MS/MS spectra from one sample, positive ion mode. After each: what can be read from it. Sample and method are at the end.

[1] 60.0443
40.7973, 2
42.0338, 26 <C2H4N+ (H2O lost)>
43.0178, 13 <C2H3O+ (NH3 lost)>
44.2665, 2
45.6095, 2
60.0443, 100 <precursor>
Interpretation: The ion is C2H6NO+. May be an in-source fragment. Eluted at 657 s. CE 50.

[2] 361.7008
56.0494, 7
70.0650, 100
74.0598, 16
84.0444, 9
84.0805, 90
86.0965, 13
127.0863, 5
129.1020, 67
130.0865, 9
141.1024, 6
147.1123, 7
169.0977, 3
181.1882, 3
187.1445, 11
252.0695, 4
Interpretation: By mass alone: 147.1123 C6H15N2O2+, 141.1024 C7H13N2O+, 130.0865 C6H12NO2+, 129.1020 C6H13N2O+, 86.0965 C5H12N+, 84.0805 C5H10N+, 84.0444 C4H6NO+, 74.0598 C3H8NO+, 70.0650 C4H8N+, 56.0494 C3H6N+. The spectrum may be mixed. Eluted at 660 s. CE 50.

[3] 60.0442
40.0129, 1
42.0337, 26 <C2H4N+ (H2O lost)>
43.0177, 16 <C2H3O+ (NH3 lost)>
43.9454, 1
50.4426, 1
60.0443, 100 <precursor>
Interpretation: The ion is C2H6NO+. May be an in-source fragment. Eluted at 662 s. CE 50.

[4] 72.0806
55.0541, 100 <C4H7+ (NH3 lost)>
57.0572, 14
72.0806, 90 <precursor>
Interpretation: The ion is C4H10N+. May be an in-source fragment. Eluted at 656 s. CE 50.

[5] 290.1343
58.0650, 34 <C3H8N+>
60.0555, 34
70.0650, 100 <C4H8N+>
71.0683, 31
72.0808, 8 <C4H10N+>
84.0445, 7 <C4H6NO+>
86.0963, 57 <C5H12N+>
87.0995, 28
112.0868, 8 <C5H10N3+ (C6H10O6 lost)>
116.0706, 9 <C5H10NO2+ (C6H10N2O4 lost)>
117.0741, 9
130.0978, 6 <C5H12N3O+ (C6H8O5 lost)>
159.0965, 6
160.0972, 8 <C7H14NO3+ (C4H6N2O3 lost)>
175.1186, 18
176.1223, 33
177.1235, 32 <C7H17N2O3+ (C4H3NO3 lost)>
273.1809, 14
Interpretation: C11H20N3O6+; most likely C11H19N3O6 as [M+H]+. No structure assigned. The spectrum may be mixed. Eluted at 655 s. CE 50.

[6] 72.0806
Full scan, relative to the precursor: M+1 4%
53.0385, 2
55.0541, 100 <C4H7+ (NH3 lost)>
57.0572, 15
72.0807, 90 <precursor>
Interpretation: The ion is C4H10N+. May be an in-source fragment. Eluted at 660 s. CE 50.

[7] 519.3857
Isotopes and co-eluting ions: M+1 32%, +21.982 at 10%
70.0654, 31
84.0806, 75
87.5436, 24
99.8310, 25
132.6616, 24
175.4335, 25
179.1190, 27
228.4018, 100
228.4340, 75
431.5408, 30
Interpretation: Best ion formula, uncertain: C24H51N6O6+. This ion alone may not settle the call. Some main peaks are unassigned, so the spectrum may be mixed. Eluted at 660 s. CE 50.

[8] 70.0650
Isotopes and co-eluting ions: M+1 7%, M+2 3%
41.0385, 1 <C3H5+ (CH3N lost)>
43.0541, 1 <C3H7+ (HCN lost)>
68.0493, 1
70.0650, 100 <precursor>
Interpretation: The ion is C4H8N+. May be an in-source fragment. Eluted at 660 s. CE 50.

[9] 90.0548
44.0494, 100 <C2H6N+ (CH2O2 lost)>
90.0550, 4 <precursor>
Interpretation: C3H8NO2+; most likely C3H7NO2 as [M+H]+. No structure assigned. This scan alone may not settle the call. Eluted at 658 s. CE 50.
Chance of each structure for C3H7NO2 [M+H]+: 0.31 Alanine, CC(N)C(=O)O; 0.03 Sarcosine, CNCC(=O)O; 0.03 beta-Alanine, NCCC(=O)O; 0.63 not listed

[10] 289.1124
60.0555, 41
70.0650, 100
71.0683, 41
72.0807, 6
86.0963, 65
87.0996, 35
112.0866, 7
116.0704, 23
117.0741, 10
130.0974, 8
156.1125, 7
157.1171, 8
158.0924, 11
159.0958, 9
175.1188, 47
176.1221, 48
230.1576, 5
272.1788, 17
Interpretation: By mass alone: 158.0924 C6H12N3O2+, 130.0974 C5H12N3O+, 116.0704 C5H10NO2+, 112.0866 C5H10N3+, 86.0963 C5H12N+, 72.0807 C4H10N+, 70.0650 C4H8N+. The spectrum may be mixed. Eluted at 655 s. CE 50.

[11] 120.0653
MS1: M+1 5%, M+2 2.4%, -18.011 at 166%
42.0338, 5 <C2H4N+ (C2H6O3 lost)>
46.0286, 2
56.0494, 79 <C3H6N+ (CH2O2 + H2O lost)>
57.0334, 8 <C3H5O+ (CH5NO2 lost)>
74.0599, 80 <C3H8NO+ (CH2O2 lost)>
77.0383, 8
84.0443, 4 <C4H6NO+ (2 H2O lost)>
91.0543, 9
93.0696, 22
95.0490, 2
102.0547, 15 <C4H8NO2+ (H2O lost)>
103.0541, 100
105.0450, 2
Interpretation: The ion is C4H10NO3+. Class: Carboxylic acids and derivatives. Eluted at 662 s. CE 50.

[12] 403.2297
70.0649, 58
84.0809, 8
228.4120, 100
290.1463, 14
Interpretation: The ion is C16H31N6O6+. This scan alone may not settle the call. Some main peaks are unassigned, so the spectrum may be mixed. Eluted at 656 s. CE 50.

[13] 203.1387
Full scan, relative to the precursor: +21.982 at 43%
49.2845, 24
70.0650, 60 <C4H8N+ (C5H11NO3 lost)>
84.0444, 70 <C4H6NO+ (C5H13NO2 lost)>
86.0964, 100 <C5H12N+ (C4H7NO3 lost)>
98.7504, 22
120.2739, 26
151.3703, 25
Interpretation: The ion is C9H19N2O3+. Eluted at 657 s. CE 50.
Chance of each structure for C9H18N2O3 [M+H]+: 0.08 Leu-ala, CC(C)CC(N)C(=O)NC(C)C(=O)O; 0.04 H-ile-ala-oh, CCC(C)C(N)C(=O)NC(C)C(=O)O; 0.03 Ala-Ile, CCC(C)C(NC(=O)C(C)N)C(=O)O; 0.85 not listed

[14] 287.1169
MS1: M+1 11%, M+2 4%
56.0494, 19 <C3H6N+>
61.0105, 13 <C2H5S+>
83.0602, 6 <C4H7N2+>
93.0445, 4
95.0603, 8 <C5H7N2+ (C6H12N2O3S lost)>
104.0528, 8 <C4H10NS+ (C7H9N3O3 lost)>
110.0712, 100 <C5H8N3+ (C6H11NO3S lost)>
148.0868, 4 <C8H10N3+ (C3H9NO3S lost)>
156.0767, 64 <C6H10N3O2+ (C5H9NOS lost)>
166.0609, 3
269.1070, 3
Interpretation: [M+H]+ of C11H18N4O3S; probably methionylhistidine, CSCCC(N)C(=O)NC(Cc1cnc[nH]1)C(=O)O or a near isomer. Class: Carboxylic acids and derivatives. Eluted at 662 s. CE 50.
Chance of each structure for C11H18N4O3S [M+H]+: 0.76 methionylhistidine, CSCCC(N)C(=O)NC(Cc1cnc[nH]1)C(=O)O; 0.24 not listed

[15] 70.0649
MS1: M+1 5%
41.0384, 1 <C3H5+ (CH3N lost)>
43.0541, 1 <C3H7+ (HCN lost)>
68.0493, 1
70.0650, 100 <precursor>
Interpretation: The ion is C4H8N+. May be an in-source fragment. Eluted at 656 s. CE 50.

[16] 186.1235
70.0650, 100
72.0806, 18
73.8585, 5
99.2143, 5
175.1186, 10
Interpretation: Likely multiply charged ion. This ion alone may not settle the call. Eluted at 657 s. CE 50.

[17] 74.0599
42.1337, 3
45.8552, 3
56.0494, 96 <C3H6N+ (H2O lost)>
57.0334, 47 <C3H5O+ (NH3 lost)>
74.0599, 100 <precursor>
Interpretation: C3H8NO+; most likely C3H7NO as [M+H]+. No structure assigned. Eluted at 659 s. CE 50.
Chance of each structure for C3H7NO [M+H]+: 0.39 Aminoacetone, CC(=O)CN; 0.09 Propanamide, CCC(N)=O; 0.03 2-aminoprop-2-en-1-ol, C=C(N)CO; 0.49 not listed

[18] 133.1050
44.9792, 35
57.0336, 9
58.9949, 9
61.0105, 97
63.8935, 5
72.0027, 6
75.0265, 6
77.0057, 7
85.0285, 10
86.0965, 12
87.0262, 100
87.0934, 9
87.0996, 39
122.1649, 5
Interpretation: The ion is C6H14NO2+. What was isolated is the M+1 isotope of that ion. The spectrum may be mixed. Eluted at 662 s. CE 50.

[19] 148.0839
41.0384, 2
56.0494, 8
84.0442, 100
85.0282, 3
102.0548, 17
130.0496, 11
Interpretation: By mass alone: 102.0548 C4H8NO2+, 56.0494 C3H6N+. The spectrum may be mixed. Eluted at 657 s. CE 50.

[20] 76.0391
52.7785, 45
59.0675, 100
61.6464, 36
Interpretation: Best ion formula, uncertain: C2H6NO2+. This scan alone may not settle the call. Some main peaks are unassigned, so the spectrum may be mixed. Eluted at 656 s. CE 50.

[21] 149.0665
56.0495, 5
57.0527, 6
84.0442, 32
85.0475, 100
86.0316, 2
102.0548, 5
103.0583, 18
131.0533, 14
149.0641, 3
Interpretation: By mass alone: 102.0548 C4H8NO2+, 84.0442 C4H6NO+. The spectrum may be mixed. Eluted at 656 s. CE 50.

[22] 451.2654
60.0554, 9
70.0650, 100 <C4H8N+>
112.0872, 20 <C5H10N3+>
136.0752, 16 <C8H10NO+>
157.1082, 7 <C6H13N4O+>
275.1502, 16 <C14H19N4O2+ (C7H16N2O3 lost)>
321.1576, 12
338.1834, 25 <C17H26N2O5+•>
451.2678, 13 <precursor>
Interpretation: Tentatively Arg-Tyr-Ile, CCC(C)C(NC(=O)C(Cc1ccc(O)cc1)NC(=O)C(N)CCCN=C(N)N)C(=O)O or a related isomer (C21H34N6O5, [M+H]+). Class: Polypeptides. Eluted at 658 s. CE 50.

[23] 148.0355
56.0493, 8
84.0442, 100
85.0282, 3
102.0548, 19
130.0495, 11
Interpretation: By mass alone: 84.0442 C4H6NO+, 56.0493 C3H6N+. The spectrum may be mixed. Eluted at 656 s. CE 50.

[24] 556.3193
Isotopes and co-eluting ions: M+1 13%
70.0650, 100 <C4H8N+>
72.0807, 71 <C4H10N+>
101.0712, 14 <C4H9N2O+>
115.0870, 8 <C5H11N2O+>
127.0866, 11 <C6H11N2O+>
149.1293, 5 <C6H17N2O2+>
158.0925, 6 <C6H12N3O2+>
202.7922, 5
255.1456, 11 <C11H19N4O3+>
268.1205, 5
312.1673, 15
556.3176, 52 <precursor>
Interpretation: C23H42N9O7+; most likely C23H41N9O7 as [M+H]+. No structure assigned. Class: Polypeptides. Eluted at 658 s. CE 50.

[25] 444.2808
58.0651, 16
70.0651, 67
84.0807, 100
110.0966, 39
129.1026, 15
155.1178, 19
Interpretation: Candidate ion formulas, none certain: C20H38N5O6+, score 0.67. The first would be C20H37N5O6 as [M+H]+. If C20H38N5O6+: assigned ions: 155.1178 C8H15N2O+, 129.1026 C6H13N2O+, 110.0966 C7H12N+, 84.0807 C5H10N+, 70.0651 C4H8N+, 58.0651 C3H8N+. Eluted at 657 s. CE 50.

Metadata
Sample origin: Escherichia coli
Mass spectrometer: Thermo Orbitrap Exploris 240
Material: culture supernatant
Time: 0 h
Strain: clinical isolate
Treatment: untreated growth control
Dataset: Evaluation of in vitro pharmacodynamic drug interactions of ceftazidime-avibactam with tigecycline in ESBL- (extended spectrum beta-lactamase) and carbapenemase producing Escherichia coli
